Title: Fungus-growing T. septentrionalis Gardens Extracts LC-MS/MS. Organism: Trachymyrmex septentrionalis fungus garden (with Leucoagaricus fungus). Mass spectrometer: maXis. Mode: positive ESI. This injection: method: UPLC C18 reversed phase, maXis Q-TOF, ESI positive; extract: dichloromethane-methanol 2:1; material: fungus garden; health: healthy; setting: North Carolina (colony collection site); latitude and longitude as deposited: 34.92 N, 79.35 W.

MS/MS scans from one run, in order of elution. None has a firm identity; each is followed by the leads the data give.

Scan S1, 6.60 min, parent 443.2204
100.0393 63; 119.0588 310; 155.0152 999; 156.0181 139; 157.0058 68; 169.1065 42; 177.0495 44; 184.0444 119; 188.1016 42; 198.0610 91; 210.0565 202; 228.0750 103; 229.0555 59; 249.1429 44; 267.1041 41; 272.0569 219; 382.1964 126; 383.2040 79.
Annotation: Ion formula probably C21H35N2O6S+. Estimated probability 0.57.
Peak assignments: 272.0569 C11H14NO5S+; 267.1041 C14H19O3S+; 228.0750 C9H12N2O5+•; 210.0565 C13H8NO2+; 157.0058 C5H5N2O2S+; 155.0152 C7H7O2S+; 100.0393 C4H6NO2+
Chance of each structure for C21H34N2O6S [M+H]+: Cc1ccc(S(=O)(=O)NC(CC(C)C)C(=O)N2CCOCCOCCOCC2)cc1: 34%; CCC(C)C(NS(=O)(=O)c1ccc(C)cc1)C(=O)N1CCOCCOCCOCC1: 3%; none of these: 63%

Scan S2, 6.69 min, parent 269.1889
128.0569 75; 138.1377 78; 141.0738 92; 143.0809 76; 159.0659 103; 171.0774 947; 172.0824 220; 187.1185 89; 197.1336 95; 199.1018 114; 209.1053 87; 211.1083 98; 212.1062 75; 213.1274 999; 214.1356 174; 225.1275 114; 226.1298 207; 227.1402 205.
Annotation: Neutral losses: C4H8 to 213.1274. No formula scored well. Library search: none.

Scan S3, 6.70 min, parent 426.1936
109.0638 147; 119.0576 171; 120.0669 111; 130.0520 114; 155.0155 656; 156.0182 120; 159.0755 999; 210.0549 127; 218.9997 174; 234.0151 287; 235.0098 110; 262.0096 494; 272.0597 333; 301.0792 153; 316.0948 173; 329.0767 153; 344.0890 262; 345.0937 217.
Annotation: No formula scored well. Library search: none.

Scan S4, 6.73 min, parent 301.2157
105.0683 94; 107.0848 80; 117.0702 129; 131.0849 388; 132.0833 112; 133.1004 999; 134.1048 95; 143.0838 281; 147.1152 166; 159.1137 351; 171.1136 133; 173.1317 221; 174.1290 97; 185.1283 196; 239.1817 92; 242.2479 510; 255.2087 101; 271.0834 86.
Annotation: Composition C20H29O2+; not identified further.

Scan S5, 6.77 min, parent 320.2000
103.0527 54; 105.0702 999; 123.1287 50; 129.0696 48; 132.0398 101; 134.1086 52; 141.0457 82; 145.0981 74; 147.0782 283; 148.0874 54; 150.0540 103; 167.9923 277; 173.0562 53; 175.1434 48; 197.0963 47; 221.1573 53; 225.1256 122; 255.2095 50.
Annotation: Ion formula probably C22H26NO+. This scan alone may not settle the call. Estimated probability 0.71.
Peak assignments: 197.0963 C14H13O+; 129.0696 C10H9+; 105.0702 C8H9+

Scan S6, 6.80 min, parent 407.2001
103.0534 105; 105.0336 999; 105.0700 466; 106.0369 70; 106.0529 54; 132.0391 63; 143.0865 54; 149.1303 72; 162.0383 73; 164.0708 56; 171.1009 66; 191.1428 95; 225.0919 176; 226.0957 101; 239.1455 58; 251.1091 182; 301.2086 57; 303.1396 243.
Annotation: By mass alone: 143.0865 C11H11+, 105.0700 C8H9+. No formula scored well. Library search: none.

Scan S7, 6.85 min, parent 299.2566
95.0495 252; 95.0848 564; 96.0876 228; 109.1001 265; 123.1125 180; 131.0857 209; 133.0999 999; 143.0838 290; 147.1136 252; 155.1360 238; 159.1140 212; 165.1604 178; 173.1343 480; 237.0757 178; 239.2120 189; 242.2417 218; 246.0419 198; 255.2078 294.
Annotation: Ion formula probably C18H35O3+. Much of the strong signal is not assigned to this ion.

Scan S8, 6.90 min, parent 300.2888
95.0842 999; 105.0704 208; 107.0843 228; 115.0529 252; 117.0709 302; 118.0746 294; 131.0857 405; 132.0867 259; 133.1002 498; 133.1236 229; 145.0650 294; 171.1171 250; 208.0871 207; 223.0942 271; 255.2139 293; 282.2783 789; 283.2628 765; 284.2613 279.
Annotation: Composition C18H38NO2+; not identified further.

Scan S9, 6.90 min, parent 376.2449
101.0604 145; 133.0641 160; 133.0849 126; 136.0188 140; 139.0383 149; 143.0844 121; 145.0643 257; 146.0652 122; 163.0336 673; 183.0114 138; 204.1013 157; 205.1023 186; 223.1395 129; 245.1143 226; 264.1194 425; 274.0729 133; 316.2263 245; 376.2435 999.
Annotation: Neutral losses: C2H4O2 to 316.2263. No formula scored well. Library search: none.

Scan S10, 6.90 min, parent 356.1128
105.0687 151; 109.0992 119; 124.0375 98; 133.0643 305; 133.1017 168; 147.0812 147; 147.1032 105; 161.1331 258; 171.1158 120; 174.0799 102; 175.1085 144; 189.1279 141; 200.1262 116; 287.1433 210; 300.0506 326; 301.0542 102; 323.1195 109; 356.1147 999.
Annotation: Neutral losses: C4H8 to 300.0506. By mass alone: 161.1331 C12H17+, 133.1017 C10H13+. No formula scored well. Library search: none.

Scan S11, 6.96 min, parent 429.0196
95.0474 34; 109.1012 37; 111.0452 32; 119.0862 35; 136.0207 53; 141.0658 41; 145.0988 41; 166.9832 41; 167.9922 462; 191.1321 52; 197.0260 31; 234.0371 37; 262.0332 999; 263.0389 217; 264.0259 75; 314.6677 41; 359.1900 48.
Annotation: Tentative formulas, best first: C10H15N4O11P2+ 0.37. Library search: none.

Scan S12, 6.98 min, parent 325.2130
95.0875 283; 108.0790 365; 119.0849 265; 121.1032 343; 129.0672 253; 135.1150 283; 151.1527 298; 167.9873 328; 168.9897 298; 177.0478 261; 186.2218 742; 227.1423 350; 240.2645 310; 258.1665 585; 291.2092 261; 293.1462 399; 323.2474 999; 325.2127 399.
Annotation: Composition C20H30NaO2+; not identified further. Another ion of the same compound would help confirm this. Much of the strong signal is not assigned to this ion.

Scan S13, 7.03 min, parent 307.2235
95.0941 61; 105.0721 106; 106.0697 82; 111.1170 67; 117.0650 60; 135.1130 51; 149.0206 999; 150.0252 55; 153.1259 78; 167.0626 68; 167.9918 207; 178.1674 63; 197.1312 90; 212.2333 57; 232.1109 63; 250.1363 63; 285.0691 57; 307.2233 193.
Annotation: By mass alone: 117.0650 C4H9N2O2+, 111.1170 C8H15+. No formula scored well. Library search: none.

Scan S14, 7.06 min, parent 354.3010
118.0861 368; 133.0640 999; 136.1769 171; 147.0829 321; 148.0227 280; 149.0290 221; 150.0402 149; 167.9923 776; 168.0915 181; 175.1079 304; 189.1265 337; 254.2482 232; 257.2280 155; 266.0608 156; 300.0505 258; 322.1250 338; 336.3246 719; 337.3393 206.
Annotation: Ion formula probably C21H40NO3+. Much of the strong signal is not assigned to this ion.

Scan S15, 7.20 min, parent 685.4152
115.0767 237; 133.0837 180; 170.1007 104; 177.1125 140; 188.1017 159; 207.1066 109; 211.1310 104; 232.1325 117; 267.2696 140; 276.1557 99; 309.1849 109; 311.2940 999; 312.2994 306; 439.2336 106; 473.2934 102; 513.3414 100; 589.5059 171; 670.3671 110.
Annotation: By mass alone: 115.0767 C6H11O2+. No formula scored well. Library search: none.

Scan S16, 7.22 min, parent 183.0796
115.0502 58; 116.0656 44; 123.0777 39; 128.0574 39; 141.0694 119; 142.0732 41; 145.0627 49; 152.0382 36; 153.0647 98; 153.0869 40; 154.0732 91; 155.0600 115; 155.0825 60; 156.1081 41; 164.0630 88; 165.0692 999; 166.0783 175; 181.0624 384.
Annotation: Ion formula probably C13H11O+. This spectrum alone may not be enough to confirm it. Estimated probability 0.67.
Peak assignments: 166.0783 C13H10+•; 165.0692 C13H9+ (H2O lost); 141.0694 C11H9+ (C2H2O lost)

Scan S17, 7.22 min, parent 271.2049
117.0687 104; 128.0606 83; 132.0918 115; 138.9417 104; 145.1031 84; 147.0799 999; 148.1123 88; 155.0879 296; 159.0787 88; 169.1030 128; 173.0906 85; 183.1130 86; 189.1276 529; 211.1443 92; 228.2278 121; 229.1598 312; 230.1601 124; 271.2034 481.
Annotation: Ion formula probably C19H27O+. Estimated probability 0.80.
Peak assignments: 271.2034 C19H27O+ (precursor); 229.1598 C16H21O+ (C3H6 lost); 189.1276 C13H17O+ (C6H10 lost); 147.0799 C10H11O+; 117.0687 C9H9+
Chance of each structure for C19H26O [M+H]+: 4b,8,8-trimethyl-2-propan-2-yl-6,7-dihydro-5H-fluoren-3-ol, CC(C)c1cc2c(cc1O)C1(C)CCCC(C)(C)C1=C2: 15%; CC(C)c1cc2c(cc1O)C1=CCCC(C)(C)C1CC2: 6%; 4b,8,8-trimethyl-2-propan-2-yl-6,7-dihydro-5H-fluoren-1-ol, CC(C)c1ccc2c(c1O)C=C1C(C)(C)CCCC12C: 6%; none of these: 73%

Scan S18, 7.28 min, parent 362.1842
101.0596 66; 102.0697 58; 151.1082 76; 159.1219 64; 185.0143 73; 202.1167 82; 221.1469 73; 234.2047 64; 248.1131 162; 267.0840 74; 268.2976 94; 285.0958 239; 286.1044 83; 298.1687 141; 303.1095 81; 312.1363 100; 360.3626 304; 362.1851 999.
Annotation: Neutral losses: C3H9N to 303.1095, CH2O2 + H2O to 298.1687. No formula scored well. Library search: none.

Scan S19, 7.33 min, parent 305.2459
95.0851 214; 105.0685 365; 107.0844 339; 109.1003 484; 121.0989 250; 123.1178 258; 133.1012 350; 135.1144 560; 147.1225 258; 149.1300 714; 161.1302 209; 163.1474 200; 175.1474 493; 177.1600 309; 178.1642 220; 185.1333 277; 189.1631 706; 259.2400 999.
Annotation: Composition C20H33O2+; not identified further.

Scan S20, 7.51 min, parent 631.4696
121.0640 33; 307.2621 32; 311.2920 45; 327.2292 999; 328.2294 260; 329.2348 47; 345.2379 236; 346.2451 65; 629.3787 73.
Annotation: Ion formula probably C40H64NaO4+. Estimated probability 0.72.
Peak assignments: 345.2379 C20H34NaO3+; 327.2292 C20H32NaO2+

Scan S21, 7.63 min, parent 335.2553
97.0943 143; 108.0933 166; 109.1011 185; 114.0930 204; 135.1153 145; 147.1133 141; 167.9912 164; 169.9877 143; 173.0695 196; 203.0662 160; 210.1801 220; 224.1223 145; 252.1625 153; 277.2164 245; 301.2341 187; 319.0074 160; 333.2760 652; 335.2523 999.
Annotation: By mass alone: 109.1011 C8H13+. No formula scored well. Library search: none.

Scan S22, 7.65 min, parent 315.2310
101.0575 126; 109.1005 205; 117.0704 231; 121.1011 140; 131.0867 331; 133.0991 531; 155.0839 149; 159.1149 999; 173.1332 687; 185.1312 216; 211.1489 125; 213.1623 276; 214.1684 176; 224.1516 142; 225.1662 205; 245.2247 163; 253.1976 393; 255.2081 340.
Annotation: Ion formula probably C21H31O2+. Much of the strong signal is not assigned to this ion.

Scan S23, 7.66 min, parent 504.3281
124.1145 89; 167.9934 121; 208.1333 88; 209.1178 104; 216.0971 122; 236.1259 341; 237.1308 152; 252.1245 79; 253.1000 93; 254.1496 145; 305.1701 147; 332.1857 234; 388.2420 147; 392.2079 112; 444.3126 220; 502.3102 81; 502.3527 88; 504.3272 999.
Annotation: No formula scored well. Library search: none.

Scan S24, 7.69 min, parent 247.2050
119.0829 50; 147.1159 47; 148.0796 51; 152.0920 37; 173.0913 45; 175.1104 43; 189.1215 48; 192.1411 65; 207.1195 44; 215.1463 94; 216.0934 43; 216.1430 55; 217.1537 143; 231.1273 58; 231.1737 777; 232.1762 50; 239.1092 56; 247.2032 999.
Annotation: Tentative formulas, best first: C17H27O+ 0.08. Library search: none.

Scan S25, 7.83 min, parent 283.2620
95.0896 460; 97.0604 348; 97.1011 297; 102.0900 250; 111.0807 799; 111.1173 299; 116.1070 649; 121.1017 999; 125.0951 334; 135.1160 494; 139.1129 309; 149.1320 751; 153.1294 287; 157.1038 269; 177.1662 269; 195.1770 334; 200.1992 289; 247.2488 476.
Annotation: Composition C18H35O2+; not identified further. Much of the strong signal is not assigned to this ion.
